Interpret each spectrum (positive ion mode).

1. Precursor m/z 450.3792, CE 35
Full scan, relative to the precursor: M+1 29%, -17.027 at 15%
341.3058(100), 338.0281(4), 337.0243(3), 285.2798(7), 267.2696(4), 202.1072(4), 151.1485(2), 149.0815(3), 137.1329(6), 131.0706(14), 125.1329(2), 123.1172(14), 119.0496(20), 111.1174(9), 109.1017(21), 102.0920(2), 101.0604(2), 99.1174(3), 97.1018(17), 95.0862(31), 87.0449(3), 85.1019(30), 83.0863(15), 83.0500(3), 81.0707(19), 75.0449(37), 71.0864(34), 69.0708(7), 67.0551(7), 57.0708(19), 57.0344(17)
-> Tentatively 3-(2,3-Dihydroxypropoxy)-2-hydroxypropyl stearate, CCCCCCCCCCCCCCCCCC(=O)OCC(O)COCC(O)CO or a related isomer (C24H48O6, [M+NH4]+). Observed at 1.6 min.
Assigned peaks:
  m/z 341.3058 C21H41O3+
  m/z 285.2798 C18H37O2+
  m/z 202.1072 C9H16NO4+
  m/z 137.1329 C10H17+
  m/z 131.0706 C6H11O3+
  m/z 123.1172 C9H15+
  m/z 119.0496 C8H7O+
  m/z 111.1174 C8H15+
  m/z 109.1017 C8H13+
  m/z 97.1018 C7H13+
  m/z 95.0862 C7H11+
  m/z 85.1019 C6H13+
  m/z 83.0863 C6H11+
  m/z 81.0707 C6H9+
  m/z 75.0449 C3H7O2+
  m/z 71.0864 C5H11+
  m/z 69.0708 C5H9+
  m/z 67.0551 C5H7+
  m/z 57.0708 C4H9+
  m/z 57.0344 C3H5O+
Chance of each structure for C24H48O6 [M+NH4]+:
  3-(2,3-Dihydroxypropoxy)-2-hydroxypropyl stearate, CCCCCCCCCCCCCCCCCC(=O)OCC(O)COCC(O)CO 0.51
  CCCCCCCCCCCCCCCCCC(=O)OC(CO)COCC(O)CO 0.09
  CC(C)CCCCCCCCCCCCCCC(=O)OCC(O)COCC(O)CO 0.05
  [2-(2,3-dihydroxypropoxy)-3-hydroxypropyl] octadecanoate, CCCCCCCCCCCCCCCCCC(=O)OCC(CO)OCC(O)CO 0.03
  other 0.32

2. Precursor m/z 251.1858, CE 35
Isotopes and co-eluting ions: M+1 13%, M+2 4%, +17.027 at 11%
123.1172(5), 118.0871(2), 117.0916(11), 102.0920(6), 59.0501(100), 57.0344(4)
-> Tentatively Tetrapropylene glycol, CC(O)COC(C)COC(C)COC(C)CO (C12H26O5, [M+H]+). Class: Organooxygen compounds. Observed at 1.7 min.
Assigned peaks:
  m/z 123.1172 C9H15+
  m/z 117.0916 C6H13O2+
  m/z 59.0501 C3H7O+
  m/z 57.0344 C3H5O+
Chance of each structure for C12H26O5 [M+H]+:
  Tetrapropylene glycol, CC(O)COC(C)COC(C)COC(C)CO 0.51
  CC(O)COC(C)COCC(C)OCC(C)O 0.06
  1-[2-[2-(2-hydroxypropoxy)propoxy]propoxy]propan-2-ol, CC(O)COCC(C)OCC(C)OCC(C)O 0.05
  CC(O)COCC(C)OC(C)COCC(C)O 0.05
  3-[3-[3-(3-hydroxypropoxy)propoxy]propoxy]propan-1-ol, OCCCOCCCOCCCOCCCO 0.05
  other 0.28

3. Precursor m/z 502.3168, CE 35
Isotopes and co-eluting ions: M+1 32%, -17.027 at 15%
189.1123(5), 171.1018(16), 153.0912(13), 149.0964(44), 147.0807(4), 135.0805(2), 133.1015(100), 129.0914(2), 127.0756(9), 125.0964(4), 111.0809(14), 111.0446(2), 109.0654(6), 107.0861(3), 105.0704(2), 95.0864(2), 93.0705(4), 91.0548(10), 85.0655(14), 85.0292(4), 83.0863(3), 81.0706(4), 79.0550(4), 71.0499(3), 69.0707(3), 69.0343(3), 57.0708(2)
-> [M+NH4]+ of C29H40O6, probably CCCc1ccc(C2OC(C(O)CO)C3OC(c4ccc(CCC)cc4)OC(CCC)C3O2)cc1. Class: Benzene and substituted derivatives. Observed at 1.8 min.
Assigned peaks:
  m/z 189.1123 C9H17O4+
  m/z 171.1018 C9H15O3+
  m/z 153.0912 C9H13O2+
  m/z 149.0964 C10H13O+
  m/z 147.0807 C10H11O+
  m/z 133.1015 C10H13+
  m/z 127.0756 C7H11O2+
  m/z 125.0964 C8H13O+
  m/z 111.0809 C7H11O+
  m/z 109.0654 C7H9O+
  m/z 93.0705 C7H9+
  m/z 91.0548 C7H7+ benzyl/tropylium
  m/z 85.0655 C5H9O+
  m/z 85.0292 C4H5O2+
  m/z 81.0706 C6H9+
  m/z 79.0550 C6H7+
Chance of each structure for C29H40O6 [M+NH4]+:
  CCCc1ccc(C2OC(C(O)CO)C3OC(c4ccc(CCC)cc4)OC(CCC)C3O2)cc1 0.80
  other 0.20

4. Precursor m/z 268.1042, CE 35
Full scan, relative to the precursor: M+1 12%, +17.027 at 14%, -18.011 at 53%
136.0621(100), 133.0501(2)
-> [M+H]+ of C10H13N5O4, probably Adenosine, Nc1ncnc2c1ncn2C1OC(CO)C(O)C1O. Observed at 3.0 min.
Assigned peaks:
  m/z 136.0621 C5H6N5+ protonated adenine
Chance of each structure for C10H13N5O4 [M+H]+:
  Adenosine, Nc1ncnc2c1ncn2C1OC(CO)C(O)C1O 0.74
  other 0.26

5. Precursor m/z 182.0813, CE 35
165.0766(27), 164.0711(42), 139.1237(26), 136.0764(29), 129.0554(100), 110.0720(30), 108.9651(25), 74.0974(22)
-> Neutral losses: H2O to 164.0711. Fragments with one fitting formula: 136.0764 C8H10NO+, 129.0554 C6H9O3+, 74.0974 C4H12N+. Commonly read as 136.0764 (tyrosine immonium), though other structures fit. No formula scored well. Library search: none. The spectrum may be mixed. Observed at 3.4 min.

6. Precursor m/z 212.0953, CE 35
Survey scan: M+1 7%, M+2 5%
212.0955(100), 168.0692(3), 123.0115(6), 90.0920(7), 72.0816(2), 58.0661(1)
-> The ion is C7H18NO4S+. Class: Organic sulfonic acids and derivatives. Observed at 3.9 min.
Assigned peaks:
  m/z 212.0955 C7H18NO4S+ precursor
  m/z 168.0692 C5H14NO3S+ (loss of C2H4O)
  m/z 123.0115 C3H7O3S+ (loss of C4H11NO)
  m/z 90.0920 C4H12NO+
  m/z 72.0816 C4H10N+
  m/z 58.0661 C3H8N+
Chance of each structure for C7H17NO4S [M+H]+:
  C[N+](C)(CCO)CCCS(=O)(=O)[O-] 0.30
  other 0.70

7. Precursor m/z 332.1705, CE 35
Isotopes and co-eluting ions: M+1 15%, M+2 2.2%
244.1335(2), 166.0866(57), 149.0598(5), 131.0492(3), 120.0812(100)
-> Ranked ion formulas (unconfirmed): C15H26NO7+ (95% of fragment height). Assuming C15H26NO7+: fragments: 166.0866 C9H12NO2+, 149.0598 C9H9O2+. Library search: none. Observed at 4.1 min.

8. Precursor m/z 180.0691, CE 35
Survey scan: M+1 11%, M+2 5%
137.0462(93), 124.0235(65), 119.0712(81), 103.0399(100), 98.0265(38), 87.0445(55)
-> Ion formula probably C6H14NO3S+. Observed at 4.4 min.
Assigned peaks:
  m/z 119.0712 C5H11O3+ (loss of CH3NS)
  m/z 103.0399 C4H7O3+ (loss of C2H7NS)
  m/z 87.0445 C4H7O2+ (loss of C2H7NOS)

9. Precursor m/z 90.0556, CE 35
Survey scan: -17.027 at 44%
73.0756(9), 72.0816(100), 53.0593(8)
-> The ion is C3H8NO2+. This scan alone may not settle the call. Much of the strong signal is not assigned to this ion. Observed at 4.4 min.

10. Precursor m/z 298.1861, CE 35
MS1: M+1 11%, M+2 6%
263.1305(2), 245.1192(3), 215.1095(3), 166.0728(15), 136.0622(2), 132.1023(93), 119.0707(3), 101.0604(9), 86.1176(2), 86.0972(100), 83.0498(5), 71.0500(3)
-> Ion formula probably C12H28NO7+. This spectrum alone may not be enough to confirm it. Observed at 4.4 min.
Assigned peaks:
  m/z 101.0604 C5H9O2+
  m/z 83.0498 C5H7O+

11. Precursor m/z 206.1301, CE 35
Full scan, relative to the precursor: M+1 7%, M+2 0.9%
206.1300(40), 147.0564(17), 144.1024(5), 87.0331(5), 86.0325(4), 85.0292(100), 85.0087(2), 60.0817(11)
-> The ion is C9H18NO4+. Class: Carboxylic acids and derivatives. The selected precursor is its M+2 isotope peak. Observed at 4.5 min.

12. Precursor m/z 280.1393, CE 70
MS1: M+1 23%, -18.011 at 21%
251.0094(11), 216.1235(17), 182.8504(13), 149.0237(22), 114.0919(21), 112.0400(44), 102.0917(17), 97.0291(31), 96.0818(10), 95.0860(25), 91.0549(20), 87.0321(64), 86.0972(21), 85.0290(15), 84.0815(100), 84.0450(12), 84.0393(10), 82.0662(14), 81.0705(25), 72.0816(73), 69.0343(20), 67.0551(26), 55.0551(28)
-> C11H22NO7+; most likely C11H21NO7 as [M+H]+. No structure assigned. Class: Carboxylic acids and derivatives. This scan alone may not settle the call. Observed at 5.2 min.
Assigned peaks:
  m/z 216.1235 C10H18NO4+ (loss of CH2O2 + H2O)
  m/z 149.0237 C8H5O3+
  m/z 114.0919 C6H12NO+
  m/z 112.0400 C5H6NO2+
  m/z 102.0917 C5H12NO+
  m/z 97.0291 C5H5O2+
  m/z 96.0818 C6H10N+
  m/z 95.0860 C7H11+
  m/z 91.0549 C7H7+
  m/z 86.0972 C5H12N+
  m/z 85.0290 C4H5O2+
  m/z 84.0815 C5H10N+
  m/z 84.0450 C4H6NO+
  m/z 82.0662 C5H8N+
  m/z 81.0705 C6H9+
  m/z 72.0816 C4H10N+
  m/z 69.0343 C4H5O+
  m/z 67.0551 C5H7+
  m/z 55.0551 C4H7+
Chance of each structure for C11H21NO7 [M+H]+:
  N-(1-Deoxy-1-fructosyl)valine, CC(C)C(NCC1(O)OC(CO)C(O)C1O)C(=O)O 0.14
  CC(C)C(NCC(=O)C(O)C(O)C(O)CO)C(=O)O 0.07
  N-(1-deoxy-fructopyranos-1-yl)-valine betaine, CC(C)C(NCC1(O)OCC(O)C(O)C1O)C(=O)O 0.06
  other 0.73

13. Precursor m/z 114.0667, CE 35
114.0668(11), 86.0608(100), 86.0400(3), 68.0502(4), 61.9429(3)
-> C4H8N3O+; most likely C4H7N3O as [M+H]+. No structure assigned. The spectrum may be mixed. Observed at 5.4 min.

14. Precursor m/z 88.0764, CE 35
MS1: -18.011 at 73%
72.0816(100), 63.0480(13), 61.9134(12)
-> The ion is C4H10NO+. This scan alone may not settle the call. Observed at 6.6 min.

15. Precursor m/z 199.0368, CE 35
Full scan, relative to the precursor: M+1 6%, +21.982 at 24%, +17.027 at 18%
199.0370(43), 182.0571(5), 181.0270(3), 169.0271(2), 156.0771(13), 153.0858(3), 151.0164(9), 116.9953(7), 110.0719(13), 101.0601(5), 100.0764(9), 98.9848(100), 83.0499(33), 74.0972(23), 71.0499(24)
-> C5H12O6P+; most likely C5H11O6P as [M+H]+. No structure assigned. Observed at 6.6 min.
Assigned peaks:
  m/z 199.0370 C5H12O6P+ precursor
  m/z 151.0164 C4H8O4P+ (loss of CH4O2)
  m/z 116.9953 H6O5P+ (loss of C5H6O)
  m/z 101.0601 C5H9O2+ (loss of H3PO4)
  m/z 98.9848 H4O4P+
  m/z 83.0499 C5H7O+
  m/z 71.0499 C4H7O+
Chance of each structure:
  2-C-Methylerythritol 4-phosphate, CC(O)(CO)C(O)COP(=O)(O)O as [M+H-H2O]+ 0.06
  CC1(CO)OP(=O)(O)OCC1O as [M+H]+ 0.05
  O=P1(O)OCC(CO)(CO)CO1 as [M+H]+ 0.04
  O=P(O)(O)OCC1(CO)COC1 as [M+H]+ (in silico) 0.03
  other 0.82

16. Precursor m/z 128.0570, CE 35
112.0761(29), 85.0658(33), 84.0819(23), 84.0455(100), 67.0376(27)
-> No formula scored well. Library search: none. Observed at 6.7 min.

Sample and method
Sample origin: Mus musculus
Instrument: Thermo Q Exactive Orbitrap
Preparation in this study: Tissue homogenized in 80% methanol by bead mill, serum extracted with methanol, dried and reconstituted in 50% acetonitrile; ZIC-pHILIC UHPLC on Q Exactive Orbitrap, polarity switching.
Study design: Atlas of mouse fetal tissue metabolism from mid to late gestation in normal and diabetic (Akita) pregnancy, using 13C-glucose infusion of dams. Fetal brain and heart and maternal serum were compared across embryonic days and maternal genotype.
This injection: health: diabetic pregnancy (hyperglycemic); treatment: 13C-glucose infusion of dam for 3 hours; genotype: Akita diabetic dam; material: fetal heart; time: embryonic day 10
Study: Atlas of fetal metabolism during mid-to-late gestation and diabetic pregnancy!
